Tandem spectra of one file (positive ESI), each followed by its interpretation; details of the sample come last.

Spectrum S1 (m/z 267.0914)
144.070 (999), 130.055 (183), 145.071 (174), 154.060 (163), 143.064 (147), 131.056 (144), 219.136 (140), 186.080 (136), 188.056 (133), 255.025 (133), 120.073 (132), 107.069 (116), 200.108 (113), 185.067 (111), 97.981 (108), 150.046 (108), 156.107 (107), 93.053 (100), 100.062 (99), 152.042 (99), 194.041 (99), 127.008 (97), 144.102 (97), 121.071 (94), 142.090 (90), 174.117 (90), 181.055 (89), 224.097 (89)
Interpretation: Low-mass fragments fit 154.060 C6H8N3O2+. RT 185 s.

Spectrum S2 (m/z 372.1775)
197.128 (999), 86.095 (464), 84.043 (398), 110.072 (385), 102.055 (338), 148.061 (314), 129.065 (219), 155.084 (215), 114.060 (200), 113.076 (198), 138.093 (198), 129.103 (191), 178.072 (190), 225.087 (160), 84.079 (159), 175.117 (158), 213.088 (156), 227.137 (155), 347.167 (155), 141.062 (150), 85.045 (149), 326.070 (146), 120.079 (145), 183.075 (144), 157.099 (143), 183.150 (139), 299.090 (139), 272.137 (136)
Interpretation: Low-mass fragments fit 129.103 C6H13N2O+, 129.065 C5H9N2O2+, 102.055 C4H8NO2+, 86.095 C5H12N+. RT 131 s.

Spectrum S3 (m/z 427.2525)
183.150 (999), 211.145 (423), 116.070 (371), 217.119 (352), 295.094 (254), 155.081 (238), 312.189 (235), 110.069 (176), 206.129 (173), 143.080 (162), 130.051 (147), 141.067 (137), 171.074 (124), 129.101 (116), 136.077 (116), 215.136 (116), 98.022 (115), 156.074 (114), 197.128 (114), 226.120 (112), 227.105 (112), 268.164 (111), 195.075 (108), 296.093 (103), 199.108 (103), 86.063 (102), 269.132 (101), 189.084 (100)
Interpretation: Low-mass fragments fit 116.070 C5H10NO2+. RT 133 s.

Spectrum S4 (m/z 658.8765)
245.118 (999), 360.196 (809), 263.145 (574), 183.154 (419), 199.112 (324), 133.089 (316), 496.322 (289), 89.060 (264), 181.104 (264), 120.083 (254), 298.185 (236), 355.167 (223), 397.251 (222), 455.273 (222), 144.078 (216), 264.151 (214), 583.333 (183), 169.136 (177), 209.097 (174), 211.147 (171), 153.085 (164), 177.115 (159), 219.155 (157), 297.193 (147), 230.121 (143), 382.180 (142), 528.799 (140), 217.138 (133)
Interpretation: Low-mass fragments fit 89.060 C4H9O2+. RT 252 s.

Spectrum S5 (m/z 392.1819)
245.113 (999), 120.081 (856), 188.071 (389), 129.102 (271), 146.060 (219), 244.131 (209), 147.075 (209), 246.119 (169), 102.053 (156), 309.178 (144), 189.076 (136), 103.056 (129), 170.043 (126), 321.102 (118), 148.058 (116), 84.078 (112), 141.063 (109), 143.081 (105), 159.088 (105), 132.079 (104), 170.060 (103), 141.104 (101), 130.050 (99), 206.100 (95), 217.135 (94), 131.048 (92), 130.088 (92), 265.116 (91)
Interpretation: Tentative composition C19H26N3O6+. RT 131 s.
Possible structures for C19H25N3O6 [M+H]+ (probability): NC(Cc1ccccc1)C(=O)N1CCC(C(=O)NC(CC(=O)O)C(=O)O)CC1 0.19 | Phe-Glu-Pro, NC(Cc1ccccc1)C(=O)NC(CCC(=O)O)C(=O)N1CCCC1C(=O)O 0.04 | none of these 0.77
Assigned peaks: 120.081 C8H10N+ | 129.102 C6H13N2O+ | 130.050 C5H8NO3+ | 131.048 C9H7O+ | 143.081 C6H11N2O2+ | 146.060 C9H8NO+ | 170.060 C11H8NO+ | 245.113 C10H17N2O5+

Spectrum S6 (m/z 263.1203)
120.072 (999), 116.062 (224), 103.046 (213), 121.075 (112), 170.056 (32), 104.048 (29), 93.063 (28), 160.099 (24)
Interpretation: Ranked ion formulas (unconfirmed): C14H19N2OS+ 0.09. RT 150 s.

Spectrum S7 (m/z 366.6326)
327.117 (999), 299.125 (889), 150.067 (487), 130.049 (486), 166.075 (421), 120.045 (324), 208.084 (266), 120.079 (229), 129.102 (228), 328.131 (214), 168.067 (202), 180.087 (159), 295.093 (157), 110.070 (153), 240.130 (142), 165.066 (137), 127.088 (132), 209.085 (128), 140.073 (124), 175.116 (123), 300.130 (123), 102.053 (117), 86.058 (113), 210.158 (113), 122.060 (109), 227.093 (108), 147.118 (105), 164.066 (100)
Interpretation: Low-mass fragments fit 130.049 C5H8NO3+, 129.102 C6H13N2O+. RT 132 s.

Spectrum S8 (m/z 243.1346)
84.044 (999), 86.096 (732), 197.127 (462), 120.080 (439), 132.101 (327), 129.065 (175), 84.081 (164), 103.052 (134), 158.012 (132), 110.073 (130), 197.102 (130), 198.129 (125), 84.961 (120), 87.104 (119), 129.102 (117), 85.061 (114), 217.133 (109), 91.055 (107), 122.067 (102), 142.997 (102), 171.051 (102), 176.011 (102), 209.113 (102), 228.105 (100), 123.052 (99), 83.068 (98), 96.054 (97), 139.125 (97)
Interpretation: Tentative composition C11H19N2O4+. Likely class: Carboxylic acids and derivatives. RT 137 s.
Possible structures for C11H18N2O4 [M+H]+ (probability): Pyroglutamylleucine, CC(C)CC(NC(=O)C1CCC(=O)N1)C(=O)O 0.12 | PyroglutamylIsoleucine, CCC(C)C(NC(=O)C1CCC(=O)N1)C(=O)O 0.04 | CC=C(NC=O)C(=O)NC(CC(C)C)C(=O)O (in silico) 0.04 | none of these 0.80
Assigned peaks: 84.044 C4H6NO+ | 84.081 C5H10N+ | 86.096 C5H12N+ | 120.080 C8H10N+ | 129.065 C5H9N2O2+ | 129.102 C6H13N2O+ | 132.101 C6H14NO2+

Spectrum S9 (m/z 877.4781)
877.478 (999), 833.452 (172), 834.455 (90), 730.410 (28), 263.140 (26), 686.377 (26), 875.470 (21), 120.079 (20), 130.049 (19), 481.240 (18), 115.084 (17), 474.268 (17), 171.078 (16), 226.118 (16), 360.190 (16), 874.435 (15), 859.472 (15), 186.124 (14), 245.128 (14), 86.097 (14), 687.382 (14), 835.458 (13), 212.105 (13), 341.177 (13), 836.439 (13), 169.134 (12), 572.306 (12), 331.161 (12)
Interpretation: Tentative composition C43H66N8NaO10+. RT 241 s.
Assigned peaks: 120.079 C6H11NNa+ | 130.049 C5H8NO3+ | 169.134 C9H17N2O+ | 171.078 C10H12NaO+ | 226.118 C10H16N3O3+ | 834.455 C41H63N8NaO9+• | 859.472 C43H64N8NaO9+ loss of H2O | 877.478 C43H66N8NaO10+ precursor

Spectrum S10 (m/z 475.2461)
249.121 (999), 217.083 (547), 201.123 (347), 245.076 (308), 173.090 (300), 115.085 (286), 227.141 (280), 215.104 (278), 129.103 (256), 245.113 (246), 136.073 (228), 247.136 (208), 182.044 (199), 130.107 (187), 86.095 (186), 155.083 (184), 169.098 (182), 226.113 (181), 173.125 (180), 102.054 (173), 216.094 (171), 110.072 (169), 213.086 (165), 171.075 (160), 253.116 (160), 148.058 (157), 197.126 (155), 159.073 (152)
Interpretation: Low-mass fragments fit 171.075 C7H11N2O3+. RT 131 s.

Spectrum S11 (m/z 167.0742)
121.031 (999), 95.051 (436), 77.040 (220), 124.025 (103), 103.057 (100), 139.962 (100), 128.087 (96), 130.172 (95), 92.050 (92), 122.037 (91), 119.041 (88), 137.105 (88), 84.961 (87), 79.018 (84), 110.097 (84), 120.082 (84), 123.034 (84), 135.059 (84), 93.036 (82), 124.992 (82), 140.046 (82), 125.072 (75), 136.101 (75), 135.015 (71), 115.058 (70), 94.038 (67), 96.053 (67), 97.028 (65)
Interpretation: Tentative composition C6H15O3S+. RT 251 s.
Assigned peaks: 93.036 C3H9OS+ loss of C3H6O2 | 103.057 C5H11S+ loss of CH2O2 + H2O | 121.031 C4H9O2S+ loss of C2H6O

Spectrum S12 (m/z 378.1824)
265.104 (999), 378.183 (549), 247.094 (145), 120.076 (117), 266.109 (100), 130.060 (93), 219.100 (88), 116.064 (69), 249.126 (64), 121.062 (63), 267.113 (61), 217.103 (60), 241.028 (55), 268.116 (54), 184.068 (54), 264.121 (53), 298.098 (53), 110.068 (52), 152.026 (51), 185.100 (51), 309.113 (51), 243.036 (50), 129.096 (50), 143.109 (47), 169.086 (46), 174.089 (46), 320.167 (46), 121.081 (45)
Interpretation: Ranked ion formulas (unconfirmed): C19H25FN3O4+ 0.17. RT 221 s.

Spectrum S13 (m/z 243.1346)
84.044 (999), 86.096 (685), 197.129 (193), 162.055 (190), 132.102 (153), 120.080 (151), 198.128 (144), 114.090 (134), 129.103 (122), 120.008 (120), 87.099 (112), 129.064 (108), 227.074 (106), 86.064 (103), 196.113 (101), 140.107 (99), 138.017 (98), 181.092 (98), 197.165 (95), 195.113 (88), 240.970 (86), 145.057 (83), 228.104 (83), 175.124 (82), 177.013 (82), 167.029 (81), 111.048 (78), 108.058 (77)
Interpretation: Tentative composition C11H19N2O4+. RT 139 s.
Possible structures for C11H18N2O4 [M+H]+ (probability): Pyroglutamylleucine, CC(C)CC(NC(=O)C1CCC(=O)N1)C(=O)O 0.15 | CC=C(NC=O)C(=O)NC(CC(C)C)C(=O)O (in silico) 0.03 | none of these 0.82
Assigned peaks: 84.044 C4H6NO+ | 86.096 C5H12N+ | 120.080 C8H10N+ | 129.103 C6H13N2O+ | 132.102 C6H14NO2+ | 140.107 C8H14NO+ | 162.055 C9H8NO2+ loss of C2H11NO2 | 195.113 C10H15N2O2+ loss of CH4O2 | 197.129 C10H17N2O2+ loss of CH2O2

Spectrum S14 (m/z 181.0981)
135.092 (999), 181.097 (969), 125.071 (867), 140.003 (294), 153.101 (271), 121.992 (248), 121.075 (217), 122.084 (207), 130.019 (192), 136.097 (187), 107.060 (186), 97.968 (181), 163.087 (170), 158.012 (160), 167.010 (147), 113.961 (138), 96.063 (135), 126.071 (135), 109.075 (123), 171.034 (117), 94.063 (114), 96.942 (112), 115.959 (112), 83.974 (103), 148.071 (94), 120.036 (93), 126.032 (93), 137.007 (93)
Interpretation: Tentative composition C9H13N2O2+. This scan alone may not settle the call. RT 139 s.
Assigned peaks: 107.060 C6H7N2+ loss of C3H6O2 | 121.075 C7H9N2+ loss of C2H4O2 | 122.084 C7H10N2+• | 125.071 C6H9N2O+ loss of C3H4O | 135.092 C8H11N2+ loss of CH2O2 | 153.101 C8H13N2O+ loss of CO | 163.087 C9H11N2O+ loss of H2O | 181.097 C9H13N2O2+ precursor

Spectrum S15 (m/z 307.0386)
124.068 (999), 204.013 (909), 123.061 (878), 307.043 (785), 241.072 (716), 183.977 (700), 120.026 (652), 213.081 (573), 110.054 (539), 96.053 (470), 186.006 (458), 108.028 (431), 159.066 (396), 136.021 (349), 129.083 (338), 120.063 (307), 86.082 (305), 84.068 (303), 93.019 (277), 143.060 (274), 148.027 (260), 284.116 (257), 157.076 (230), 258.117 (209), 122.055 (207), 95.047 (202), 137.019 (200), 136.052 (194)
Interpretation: Low-mass fragments fit 157.076 C10H9N2+, 143.060 C9H7N2+. RT 161 s.

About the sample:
Listed for the study as a whole: Staphylococcus aureus, Staphylococcus haemolyticus, Acinetobacter pittii, Pantoea conspicua
Instrument: maXis
Sample metadata: material: bacterial isolate extract; extract: 50% methanol; method: C18 reversed phase, positive mode, maXis Impact
Title: Metabolome vs Metagenome Project
Repository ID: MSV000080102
